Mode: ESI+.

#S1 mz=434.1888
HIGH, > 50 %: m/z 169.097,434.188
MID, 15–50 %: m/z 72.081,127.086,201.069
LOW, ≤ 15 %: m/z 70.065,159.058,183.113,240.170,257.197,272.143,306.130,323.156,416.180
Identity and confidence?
C17H32N5O4S2+; most likely C17H31N5O4S2 as [M+H]+. No structure assigned. (p = 0.87). RT 23 s.
Peak assignments: 70.065 C4H8N+; 72.081 C4H10N+; 127.086 C6H11N2O+; 159.058 C6H11N2OS+; 169.097 C8H13N2O2+; 183.113 C9H15N2O2+; 240.170 C12H22N3O2+ (loss of C5H10N2O2S2); 257.197 C12H25N4O2+ (loss of C5H7NO2S2); 272.143 C12H22N3O2S+ (loss of C5H10N2O2S); 306.130 C12H24N3O2S2+ (loss of C5H8N2O2); 323.156 C12H27N4O2S2+ (loss of C5H5NO2); 416.180 C17H30N5O3S2+ (loss of H2O); 434.188 C17H32N5O4S2+ precursor

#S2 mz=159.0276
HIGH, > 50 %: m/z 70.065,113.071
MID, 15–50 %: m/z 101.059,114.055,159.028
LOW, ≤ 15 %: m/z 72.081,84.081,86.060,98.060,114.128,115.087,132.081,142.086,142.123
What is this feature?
Composition C5H4N4NaO+; not identified further. Possibly formed in the source. Much of the strong signal is not assigned to this ion. RT 23 s.

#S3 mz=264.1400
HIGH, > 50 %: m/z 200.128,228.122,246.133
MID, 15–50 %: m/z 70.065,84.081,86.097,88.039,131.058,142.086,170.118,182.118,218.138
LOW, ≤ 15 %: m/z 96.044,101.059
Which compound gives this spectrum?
Small ions: 96.044 C5H6NO+, 86.097 C5H12N+, 84.081 C5H10N+, 70.065 C4H8N+. Often a marker: 86.097 (leucine or isoleucine immonium), 84.081 (lysine or pipecolate immonium), 70.065 (proline immonium); isomers are possible. RT 23 s.

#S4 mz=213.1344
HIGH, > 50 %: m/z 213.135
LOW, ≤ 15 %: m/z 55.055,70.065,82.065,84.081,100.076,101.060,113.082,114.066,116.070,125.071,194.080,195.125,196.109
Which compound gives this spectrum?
Composition C9H17N4O2+; not identified further. (p = 0.98). RT 24 s.
Peak assignments: 55.055 C4H7+ (loss of C5H10N4O2); 70.065 C4H8N+ (loss of C5H9N3O2); 82.065 C5H8N+ (loss of C4H9N3O2); 84.081 C5H10N+ (loss of C4H7N3O2); 100.076 C5H10NO+ (loss of C4H7N3O); 101.060 C5H9O2+ (loss of C4H8N4); 113.082 C4H9N4+ (loss of C5H8O2); 114.066 C4H8N3O+ (loss of C5H9NO); 116.070 C5H10NO2+ (loss of C4H7N3); 125.071 C6H9N2O+ (loss of C3H8N2O); 196.109 C9H14N3O2+ (loss of NH3); 213.135 C9H17N4O2+ precursor

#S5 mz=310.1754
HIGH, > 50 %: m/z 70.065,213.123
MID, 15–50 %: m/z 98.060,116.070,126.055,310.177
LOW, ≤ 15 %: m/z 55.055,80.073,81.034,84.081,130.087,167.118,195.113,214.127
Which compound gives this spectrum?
Likely Pro-Pro-Pro, O=C(O)C1CCCN1C(=O)C1CCCN1C(=O)C1CCCN1 or a close isomer (C15H23N3O4, [M+H]+). (p = 0.79). RT 25 s.
Ranked candidates for C15H23N3O4 [M+H]+: Pro-Pro-Pro, O=C(O)C1CCCN1C(=O)C1CCCN1C(=O)C1CCCN1, p=0.79; none of these, p=0.21
Peak assignments: 70.065 C4H8N+; 84.081 C5H10N+; 98.060 C5H8NO+; 116.070 C5H10NO2+ (loss of C10H14N2O2); 126.055 C6H8NO2+ (loss of C9H16N2O2); 167.118 C9H15N2O+ (loss of C6H9NO3); 195.113 C10H15N2O2+ (loss of C5H9NO2); 213.123 C10H17N2O3+ (loss of C5H7NO); 310.177 C15H24N3O4+ precursor

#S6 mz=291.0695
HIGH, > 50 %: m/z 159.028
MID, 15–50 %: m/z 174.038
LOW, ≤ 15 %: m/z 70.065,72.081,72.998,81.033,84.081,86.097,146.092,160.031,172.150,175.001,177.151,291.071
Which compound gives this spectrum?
[M+Na]+ of C10H12N4O5, probably Inosine, O=c1nc[nH]c2c1ncn2C1OC(CO)C(O)C1O. (p = 0.81). RT 25 s.
Ranked candidates for C10H12N4O5 [M+Na]+: Inosine, O=c1nc[nH]c2c1ncn2C1OC(CO)C(O)C1O, p=0.81; none of these, p=0.19
Peak assignments: 84.081 C5H10N+; 159.028 C5H4N4NaO+ (loss of C5H8O4); 174.038 C4H6N4O4+•; 291.071 C10H12N4NaO5+ precursor

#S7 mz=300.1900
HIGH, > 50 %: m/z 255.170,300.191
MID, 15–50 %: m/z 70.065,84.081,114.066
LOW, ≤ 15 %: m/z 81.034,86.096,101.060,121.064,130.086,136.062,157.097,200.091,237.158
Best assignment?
Small ions: 157.097 C7H13N2O2+, 136.062 C5H6N5+, 130.086 C6H12NO2+, 121.064 C8H9O+, 114.066 C4H8N3O+, 101.060 C5H9O2+, 86.096 C5H12N+, 84.081 C5H10N+, 81.034 C5H5O+, 70.065 C4H8N+. Often a marker: 84.081 (lysine or pipecolate immonium), 70.065 (proline immonium); isomers are possible. RT 26 s.

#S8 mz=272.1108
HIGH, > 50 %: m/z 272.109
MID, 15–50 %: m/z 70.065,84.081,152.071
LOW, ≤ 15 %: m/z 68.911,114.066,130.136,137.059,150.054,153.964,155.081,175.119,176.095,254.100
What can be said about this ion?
Precursor loses H2O to 254.100. Small ions: 155.081 C7H11N2O2+, 114.066 C4H8N3O+, 84.081 C5H10N+, 70.065 C4H8N+. Often a marker: 84.081 (lysine or pipecolate immonium), 70.065 (proline immonium); isomers are possible. RT 26 s.

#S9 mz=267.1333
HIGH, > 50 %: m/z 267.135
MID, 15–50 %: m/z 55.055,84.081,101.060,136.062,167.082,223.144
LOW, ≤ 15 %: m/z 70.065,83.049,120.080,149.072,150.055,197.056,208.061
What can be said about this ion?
Composition C13H19N2O4+; not identified further. This ion alone may not settle the call. (p = 0.91). RT 26 s.
Peak assignments: 55.055 C4H7+; 70.065 C4H8N+ (loss of C9H11NO4); 83.049 C5H7O+ (loss of C8H12N2O3); 84.081 C5H10N+ (loss of C8H9NO4); 101.060 C5H9O2+ (loss of C8H10N2O2); 120.080 C8H10N+ (loss of C5H9NO4); 149.072 C8H9N2O+ (loss of C5H10O3); 150.055 C8H8NO2+ (loss of C5H11NO2); 167.082 C8H11N2O2+ (loss of C5H8O2); 197.056 C8H9N2O4+ (loss of C5H10); 208.061 C10H10NO4+ (loss of C3H9N); 223.144 C12H19N2O2+ (loss of CO2); 267.135 C13H19N2O4+ precursor

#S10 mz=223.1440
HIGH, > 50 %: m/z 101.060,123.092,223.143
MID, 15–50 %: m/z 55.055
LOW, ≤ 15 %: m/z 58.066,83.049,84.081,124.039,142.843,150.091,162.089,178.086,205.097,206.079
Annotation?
Tentative composition C12H19N2O2+. (p = 0.84). RT 27 s.
Peak assignments: 55.055 C4H7+ (loss of C8H12N2O2); 58.066 C3H8N+ (loss of C9H11NO2); 83.049 C5H7O+ (loss of C7H12N2O); 84.081 C5H10N+ (loss of C7H9NO2); 101.060 C5H9O2+ (loss of C7H10N2); 123.092 C7H11N2+ (loss of C5H8O2); 124.039 C6H6NO2+ (loss of C6H13N); 150.091 C9H12NO+ (loss of C3H7NO); 178.086 C10H12NO2+ (loss of C2H7N); 223.143 C12H19N2O2+ precursor

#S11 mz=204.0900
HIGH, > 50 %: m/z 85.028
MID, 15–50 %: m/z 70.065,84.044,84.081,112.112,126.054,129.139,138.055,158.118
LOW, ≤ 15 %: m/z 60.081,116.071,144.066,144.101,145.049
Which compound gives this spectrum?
Small ions: 138.055 C7H8NO2+, 112.112 C7H14N+, 84.081 C5H10N+, 84.044 C4H6NO+, 70.065 C4H8N+, 60.081 C3H10N+. Often a marker: 84.081 (lysine or pipecolate immonium), 84.044 (glutamate or glutamine fragment), 70.065 (proline immonium); isomers are possible. RT 27 s.

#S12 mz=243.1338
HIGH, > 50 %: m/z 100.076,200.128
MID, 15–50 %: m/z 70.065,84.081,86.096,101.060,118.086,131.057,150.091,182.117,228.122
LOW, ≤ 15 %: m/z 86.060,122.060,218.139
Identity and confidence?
Tentative composition C11H19N2O4+. (p = 0.89). RT 27 s.
Peak assignments: 70.065 C4H8N+ (loss of C7H11NO4); 84.081 C5H10N+ (loss of C6H9NO4); 86.060 C4H8NO+ (loss of C7H11NO3); 86.096 C5H12N+ (loss of C6H7NO4); 100.076 C5H10NO+ (loss of C6H9NO3); 101.060 C5H9O2+ (loss of C6H10N2O2); 118.086 C5H12NO2+ (loss of C6H7NO2); 122.060 C7H8NO+ (loss of C4H11NO3); 150.091 C9H12NO+ (loss of C2H7NO3); 182.117 C10H16NO2+ (loss of CH3NO2); 200.128 C10H18NO3+ (loss of HNCO)

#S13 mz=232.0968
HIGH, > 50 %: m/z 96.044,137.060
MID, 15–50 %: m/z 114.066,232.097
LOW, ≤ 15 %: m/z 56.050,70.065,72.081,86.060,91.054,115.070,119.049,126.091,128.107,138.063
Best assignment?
Tentative composition C13H14NO3+. (p = 0.58). RT 29 s.
Ranked candidates for C13H14NO3 [M]+: Oc1ccc[n+](CCc2ccc(O)c(O)c2)c1 (in silico), p=0.18; none of these, p=0.82
Peak assignments: 91.054 C7H7+ (loss of C6H7NO3); 96.044 C5H6NO+ (loss of C8H8O2); 119.049 C8H7O+ (loss of C5H7NO2); 137.060 C8H9O2+ (loss of C5H5NO); 232.097 C13H14NO3+ precursor

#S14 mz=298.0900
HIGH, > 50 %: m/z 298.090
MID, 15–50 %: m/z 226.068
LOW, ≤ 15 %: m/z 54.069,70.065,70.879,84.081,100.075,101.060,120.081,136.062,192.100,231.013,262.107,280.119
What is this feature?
C11H17NNaO7+; most likely C11H17NO7 as [M+Na]+. No structure assigned. A better scan would help confirm this. (p = 0.92). RT 29 s.
Ranked candidates for C11H17NO7 [M+Na]+: CC(O)=NC1C2OCC(O2)C(O)C1OC(C)C(=O)O, p=0.43; CC(=O)NC1C2COC(O2)C(O)C1OC(C)C(=O)O, p=0.04; none of these, p=0.53
Peak assignments: 70.065 C4H8N+; 84.081 C5H10N+; 101.060 C5H9O2+ (loss of C6H8NNaO5); 120.081 C8H10N+ (loss of C3H7NaO7); 192.100 C9H15NNaO2+ (loss of C2H2O5); 226.068 C8H13NNaO5+ (loss of C3H4O2); 298.090 C11H17NNaO7+ precursor

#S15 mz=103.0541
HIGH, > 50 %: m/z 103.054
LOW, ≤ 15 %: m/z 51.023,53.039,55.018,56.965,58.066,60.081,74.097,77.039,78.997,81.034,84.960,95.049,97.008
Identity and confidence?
Composition C8H7+; not identified further. A better scan would help confirm this. RT 30 s.

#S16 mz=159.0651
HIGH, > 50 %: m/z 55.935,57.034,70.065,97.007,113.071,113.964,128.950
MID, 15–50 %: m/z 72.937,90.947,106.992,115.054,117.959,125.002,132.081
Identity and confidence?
Small ions: 113.071 C5H9N2O+, 57.034 C3H5O+. RT 30 s.

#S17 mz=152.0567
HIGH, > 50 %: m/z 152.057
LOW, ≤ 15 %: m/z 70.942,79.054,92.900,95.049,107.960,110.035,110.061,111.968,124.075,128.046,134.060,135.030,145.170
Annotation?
Composition C5H6N5O+; not identified further. RT 31 s.

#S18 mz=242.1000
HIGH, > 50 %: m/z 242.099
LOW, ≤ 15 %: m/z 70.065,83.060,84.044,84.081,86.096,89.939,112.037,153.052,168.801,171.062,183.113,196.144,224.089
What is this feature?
[M+Na]+ of C9H17NO5, probably pantothenic acid, CC(C)(CO)C(O)C(=O)NCCC(=O)O. (p = 0.87). RT 31 s.
Ranked candidates for C9H17NO5 [M+Na]+: pantothenic acid, CC(C)(CO)C(O)C(=O)NCCC(=O)O, p=0.87; none of these, p=0.13
Peak assignments: 70.065 C4H8N+ (loss of C5H9NaO5); 84.044 C4H6NO+ (loss of C5H11NaO4); 84.081 C5H10N+ (loss of C4H7NaO5); 86.096 C5H12N+ (loss of C4H5NaO5); 112.037 C3H7NNaO2+ (loss of C6H10O3); 153.052 C6H10NaO3+ (loss of C3H7NO2); 171.062 C6H12NaO4+ (loss of C3H5NO); 224.089 C9H15NNaO4+ (loss of H2O); 242.099 C9H17NNaO5+ precursor

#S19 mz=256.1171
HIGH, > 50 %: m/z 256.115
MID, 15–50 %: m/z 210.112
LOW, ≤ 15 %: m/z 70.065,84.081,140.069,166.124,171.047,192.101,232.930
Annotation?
Precursor loses CH2O2 to 210.112, CH2O2 + H2O to 192.101. Formula candidates: C12H18NO5+ (57% of fragment height). If right, neutral C12H17NO5, [M+H]+. Under C12H18NO5+: main product ions: 210.112 C11H16NO3+, 192.101 C11H14NO2+, 84.081 C5H10N+, 70.065 C4H8N+. RT 32 s.

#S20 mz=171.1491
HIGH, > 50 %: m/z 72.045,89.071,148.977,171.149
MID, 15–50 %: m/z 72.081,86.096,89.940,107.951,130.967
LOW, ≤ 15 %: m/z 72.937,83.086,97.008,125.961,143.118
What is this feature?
[M+H]+ of C9H18N2O; best candidate, uncertain: 3-Cyclohexyl-1,1-dimethylurea, CN(C)C(=O)NC1CCCCC1. (p = 0.58). RT 32 s.
Ranked candidates for C9H18N2O [M+H]+: 3-Cyclohexyl-1,1-dimethylurea, CN(C)C(=O)NC1CCCCC1, p=0.58; none of these, p=0.42
Peak assignments: 72.045 C3H6NO+ (loss of C6H13N); 72.081 C4H10N+ (loss of C5H9NO); 83.086 C6H11+ (loss of C3H8N2O); 86.096 C5H12N+ (loss of C4H7NO); 89.071 C3H9N2O+ (loss of C6H10); 143.118 C7H15N2O+ (loss of C2H4); 171.149 C9H19N2O+ precursor

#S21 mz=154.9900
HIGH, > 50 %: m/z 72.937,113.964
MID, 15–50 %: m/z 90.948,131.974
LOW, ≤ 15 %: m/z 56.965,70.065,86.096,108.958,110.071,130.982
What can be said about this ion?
Reads as inorganic or metal-containing ion. (p = 0.80). RT 32 s.

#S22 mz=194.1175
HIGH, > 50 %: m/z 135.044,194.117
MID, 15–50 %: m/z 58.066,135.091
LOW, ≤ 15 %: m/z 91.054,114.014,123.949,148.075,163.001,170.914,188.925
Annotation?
[M]+ of C11H16NO2; best candidate, uncertain: (4-carboxyphenyl)methyl-trimethylazanium, C[N+](C)(C)Cc1ccc(C(=O)O)cc1. (p = 0.55). RT 34 s.
Ranked candidates for C11H16NO2 [M]+: (4-carboxyphenyl)methyl-trimethylazanium, C[N+](C)(C)Cc1ccc(C(=O)O)cc1, p=0.55; (3-carboxyphenyl)methyl-trimethylazanium, C[N+](C)(C)Cc1cccc(C(=O)O)c1, p=0.06; none of these, p=0.39
Peak assignments: 58.066 C3H8N+ (loss of C8H8O2); 135.044 C8H7O2+ (loss of C3H9N); 194.117 C11H16NO2+ precursor

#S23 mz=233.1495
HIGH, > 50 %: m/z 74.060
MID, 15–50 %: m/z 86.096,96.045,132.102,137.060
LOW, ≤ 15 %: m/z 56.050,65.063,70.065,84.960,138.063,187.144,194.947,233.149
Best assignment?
C10H21N2O4+; most likely C10H20N2O4 as [M+H]+. No structure assigned. Likely class: Carboxylic acids and derivatives. (p = 0.94). RT 35 s.
Ranked candidates for C10H20N2O4 [M+H]+: Threonylleucine, CC(C)CC(NC(=O)C(N)C(C)O)C(=O)O, p=0.30; Thr-Ile, CCC(C)C(NC(=O)C(N)C(C)O)C(=O)O, p=0.10; none of these, p=0.60
Peak assignments: 56.050 C3H6N+ (loss of C7H15NO4); 70.065 C4H8N+ (loss of C6H13NO4); 74.060 C3H8NO+ (loss of C7H13NO3); 86.096 C5H12N+ (loss of C5H9NO4); 96.045 C5H6NO+ (loss of C5H15NO3); 132.102 C6H14NO2+ (loss of C4H7NO2); 137.060 C8H9O2+ (loss of C2H12N2O2); 187.144 C9H19N2O2+ (loss of CH2O2); 233.149 C10H21N2O4+ precursor

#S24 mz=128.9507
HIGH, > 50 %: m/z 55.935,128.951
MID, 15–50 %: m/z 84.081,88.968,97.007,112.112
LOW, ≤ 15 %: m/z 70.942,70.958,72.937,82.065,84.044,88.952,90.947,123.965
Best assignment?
Reads as inorganic or metal-containing ion. (p = 0.80). RT 36 s.

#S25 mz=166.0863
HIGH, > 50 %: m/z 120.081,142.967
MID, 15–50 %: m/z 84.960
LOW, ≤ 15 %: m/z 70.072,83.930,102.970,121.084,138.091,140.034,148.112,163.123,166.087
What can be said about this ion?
C9H12NO2+; most likely C9H11NO2 as [M+H]+. No structure assigned. A better scan would help confirm this. (p = 0.81). RT 39 s.
Ranked candidates: Cinnamic acid, O=C(O)C=Cc1ccccc1 as [M+NH4]+, p=0.09; 1-methyl-7-oxo-6-oxabicyclo[3.2.1]octane-5-carbonitrile, CC12CCCC(C#N)(C1)OC2=O as [M+H]+, p=0.03; none of these, p=0.88
Peak assignments: 120.081 C8H10N+ (loss of CH2O2); 166.087 C9H12NO2+ precursor

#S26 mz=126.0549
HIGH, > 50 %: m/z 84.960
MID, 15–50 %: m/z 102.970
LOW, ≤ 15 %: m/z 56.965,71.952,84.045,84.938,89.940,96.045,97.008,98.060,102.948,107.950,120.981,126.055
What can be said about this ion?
Composition C6H8NO2+; not identified further. A better scan would help confirm this. Much of the strong signal is not assigned to this ion. RT 39 s.

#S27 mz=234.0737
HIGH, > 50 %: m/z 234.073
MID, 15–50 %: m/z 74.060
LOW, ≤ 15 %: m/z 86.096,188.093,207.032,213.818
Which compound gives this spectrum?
Tentative composition C10H13NNaO4+. This ion alone may not settle the call. RT 39 s.

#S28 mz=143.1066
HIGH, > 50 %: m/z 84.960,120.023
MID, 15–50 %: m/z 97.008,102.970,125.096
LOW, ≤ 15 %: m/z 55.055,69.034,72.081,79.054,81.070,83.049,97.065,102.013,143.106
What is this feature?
Tentative composition C8H15O2+. Much of the strong signal is not assigned to this ion. RT 44 s.

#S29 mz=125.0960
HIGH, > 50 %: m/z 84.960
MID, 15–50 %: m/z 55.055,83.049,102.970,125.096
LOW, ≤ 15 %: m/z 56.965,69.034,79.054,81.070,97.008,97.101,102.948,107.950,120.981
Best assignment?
C8H13O+; most likely C8H12O as [M+H]+. No structure assigned. Much of the strong signal is not assigned to this ion. RT 44 s.

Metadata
Source: Rattus norvegicus
Acquired on: Q Exactive
Preparation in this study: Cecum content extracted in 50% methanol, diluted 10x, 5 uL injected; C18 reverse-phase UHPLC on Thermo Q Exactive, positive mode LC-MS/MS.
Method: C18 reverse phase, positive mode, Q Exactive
Setting: site MI
Material: cecum
Extract: 50% MeOH
Dataset: CMI - SEED - Cecum Metabolomics
